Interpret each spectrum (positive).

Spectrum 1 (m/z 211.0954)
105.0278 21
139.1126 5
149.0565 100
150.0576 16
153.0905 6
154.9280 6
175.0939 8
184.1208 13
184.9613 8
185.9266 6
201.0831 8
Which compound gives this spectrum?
Best ion formula, uncertain: C11H15O4+. A better scan would help confirm this. Some main peaks are unassigned, so the spectrum may be mixed. Observed at 0.7 min.

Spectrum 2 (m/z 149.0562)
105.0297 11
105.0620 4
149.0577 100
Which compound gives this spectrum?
Best ion formula, uncertain: C7H10NaO2+. A better scan would help confirm this. Confidence 0.80. Observed at 1.1 min.
Annotated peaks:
  105.0297: C5H6NaO+ (C2H4O lost)
  149.0577: C7H10NaO2+ precursor

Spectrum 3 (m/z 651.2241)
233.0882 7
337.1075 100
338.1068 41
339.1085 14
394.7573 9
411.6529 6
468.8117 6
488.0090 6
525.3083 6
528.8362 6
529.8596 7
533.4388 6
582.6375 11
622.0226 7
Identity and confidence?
Best ion formula, uncertain: C36H36NaO10+. A better scan would help confirm this. Confidence 0.84. Observed at 2.0 min.

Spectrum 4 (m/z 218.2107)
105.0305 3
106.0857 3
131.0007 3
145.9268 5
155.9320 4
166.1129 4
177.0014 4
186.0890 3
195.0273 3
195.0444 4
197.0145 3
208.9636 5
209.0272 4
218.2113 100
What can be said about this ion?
Best ion formula, uncertain: C12H28NO2+. A better scan would help confirm this. Observed at 2.9 min.

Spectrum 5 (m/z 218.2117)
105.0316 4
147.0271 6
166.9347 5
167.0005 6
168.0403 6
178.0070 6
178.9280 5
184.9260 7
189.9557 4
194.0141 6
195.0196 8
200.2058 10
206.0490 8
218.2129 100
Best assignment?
Composition C12H28NO2+; not identified further. A better scan would help confirm this. Observed at 2.9 min.

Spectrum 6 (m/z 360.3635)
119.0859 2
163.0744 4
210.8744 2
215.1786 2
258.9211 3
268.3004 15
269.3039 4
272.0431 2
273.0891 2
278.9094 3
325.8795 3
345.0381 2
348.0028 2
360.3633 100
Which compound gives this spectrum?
[M]+ of C25H46N; a weak lead is Cetalkonium, CCCCCCCCCCCCCCCC[N+](C)(C)Cc1ccccc1 or something close to it. Observed at 4.1 min.

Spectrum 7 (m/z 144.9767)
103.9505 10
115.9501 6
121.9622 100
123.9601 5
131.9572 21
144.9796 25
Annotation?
Reads as inorganic or metal-containing ion. Confidence 0.80. Observed at 4.4 min.

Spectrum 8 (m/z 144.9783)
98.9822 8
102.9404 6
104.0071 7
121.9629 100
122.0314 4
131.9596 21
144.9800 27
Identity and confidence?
Reads as inorganic or metal-containing ion. A better scan would help confirm this. Confidence 0.78. Observed at 4.5 min.

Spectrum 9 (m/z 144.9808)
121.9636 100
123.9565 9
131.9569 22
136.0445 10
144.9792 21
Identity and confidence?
Reads as inorganic or metal-containing ion. A better scan would help confirm this. Confidence 0.77. Observed at 4.5 min.

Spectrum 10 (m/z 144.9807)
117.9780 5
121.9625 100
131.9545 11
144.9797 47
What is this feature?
Reads as inorganic or metal-containing ion. A better scan would help confirm this. Confidence 0.78. Observed at 4.6 min.

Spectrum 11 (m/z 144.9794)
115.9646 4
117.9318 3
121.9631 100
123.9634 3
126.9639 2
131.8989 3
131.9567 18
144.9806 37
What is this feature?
Reads as inorganic or metal-containing ion. A better scan would help confirm this. Confidence 0.67. Observed at 4.7 min.

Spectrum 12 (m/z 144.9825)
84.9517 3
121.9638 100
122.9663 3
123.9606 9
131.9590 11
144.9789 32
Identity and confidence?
Best ion formula, uncertain: C5H2N2NaS+. A better scan would help confirm this. Some main peaks are unassigned, so the spectrum may be mixed. Observed at 4.8 min.

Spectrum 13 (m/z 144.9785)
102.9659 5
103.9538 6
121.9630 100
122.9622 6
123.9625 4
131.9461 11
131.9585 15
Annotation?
Reads as inorganic or metal-containing ion. A better scan would help confirm this. Confidence 0.78. Observed at 4.8 min.

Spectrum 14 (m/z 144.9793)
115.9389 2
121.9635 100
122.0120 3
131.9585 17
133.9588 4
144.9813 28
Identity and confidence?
Reads as inorganic or metal-containing ion. A better scan would help confirm this. Confidence 0.73. Observed at 4.8 min.

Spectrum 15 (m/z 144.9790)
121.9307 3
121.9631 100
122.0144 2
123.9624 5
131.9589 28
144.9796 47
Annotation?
Reads as inorganic or metal-containing ion. A better scan would help confirm this. Confidence 0.70. Observed at 4.9 min.

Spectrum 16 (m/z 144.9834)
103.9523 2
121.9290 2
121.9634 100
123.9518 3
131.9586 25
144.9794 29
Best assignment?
Best ion formula, uncertain: C5H2N2NaS+. A better scan would help confirm this. Some main peaks are unassigned, so the spectrum may be mixed. Observed at 4.9 min.

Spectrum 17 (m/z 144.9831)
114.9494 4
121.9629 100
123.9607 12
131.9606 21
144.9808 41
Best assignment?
Best ion formula, uncertain: C5H2N2NaS+. A better scan would help confirm this. Some main peaks are unassigned, so the spectrum may be mixed. Observed at 4.9 min.

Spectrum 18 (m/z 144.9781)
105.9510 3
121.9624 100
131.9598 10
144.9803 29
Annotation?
Reads as inorganic or metal-containing ion. A better scan would help confirm this. Confidence 0.77. Observed at 4.9 min.

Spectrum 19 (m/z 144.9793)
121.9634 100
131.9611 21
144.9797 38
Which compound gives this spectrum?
Reads as inorganic or metal-containing ion. A better scan would help confirm this. Confidence 0.77. Observed at 4.9 min.

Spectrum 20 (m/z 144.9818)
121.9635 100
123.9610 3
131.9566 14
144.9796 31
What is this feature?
Best ion formula, uncertain: C5H2N2NaS+. A better scan would help confirm this. Some main peaks are unassigned, so the spectrum may be mixed. Observed at 5.0 min.

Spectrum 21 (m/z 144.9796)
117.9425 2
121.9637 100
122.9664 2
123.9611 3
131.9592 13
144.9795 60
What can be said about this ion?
Reads as inorganic or metal-containing ion. Confidence 0.80. Observed at 5.0 min.

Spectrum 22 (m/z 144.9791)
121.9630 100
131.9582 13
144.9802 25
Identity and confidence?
Reads as inorganic or metal-containing ion. A better scan would help confirm this. Confidence 0.77. Observed at 5.0 min.

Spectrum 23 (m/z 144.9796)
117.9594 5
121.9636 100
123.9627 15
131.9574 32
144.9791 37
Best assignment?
Reads as inorganic or metal-containing ion. A better scan would help confirm this. Confidence 0.78. Observed at 5.0 min.

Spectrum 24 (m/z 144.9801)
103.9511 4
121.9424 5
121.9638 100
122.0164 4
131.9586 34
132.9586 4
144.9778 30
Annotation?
Reads as inorganic or metal-containing ion. A better scan would help confirm this. Confidence 0.77. Observed at 5.1 min.

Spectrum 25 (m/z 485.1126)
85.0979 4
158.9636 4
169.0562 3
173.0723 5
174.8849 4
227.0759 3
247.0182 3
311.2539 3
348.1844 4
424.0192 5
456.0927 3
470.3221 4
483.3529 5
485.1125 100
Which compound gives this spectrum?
Best ion formula, uncertain: C23H21F3N2NaO3S+. This ion alone may not settle the call. Observed at 5.1 min.

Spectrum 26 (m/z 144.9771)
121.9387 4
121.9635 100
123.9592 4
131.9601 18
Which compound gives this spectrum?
Reads as inorganic or metal-containing ion. Confidence 0.80. Observed at 5.1 min.

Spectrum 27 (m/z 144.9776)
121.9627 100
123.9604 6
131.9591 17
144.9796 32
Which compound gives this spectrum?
Reads as inorganic or metal-containing ion. A better scan would help confirm this. Confidence 0.75. Observed at 5.2 min.

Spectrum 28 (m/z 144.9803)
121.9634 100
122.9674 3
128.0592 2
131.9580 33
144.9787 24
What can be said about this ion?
Reads as inorganic or metal-containing ion. A better scan would help confirm this. Confidence 0.71. Observed at 5.2 min.

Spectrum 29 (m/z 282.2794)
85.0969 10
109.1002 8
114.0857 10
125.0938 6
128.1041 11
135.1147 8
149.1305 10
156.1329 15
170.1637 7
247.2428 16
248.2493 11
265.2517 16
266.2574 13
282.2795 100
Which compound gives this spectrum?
Likely the lipid FA 18:1 amide (C18H35NO, [M+H]+). Observed at 5.2 min.

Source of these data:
Acquired on: maXis
Run type: blank
Study: DrugMetabolism
Keywords: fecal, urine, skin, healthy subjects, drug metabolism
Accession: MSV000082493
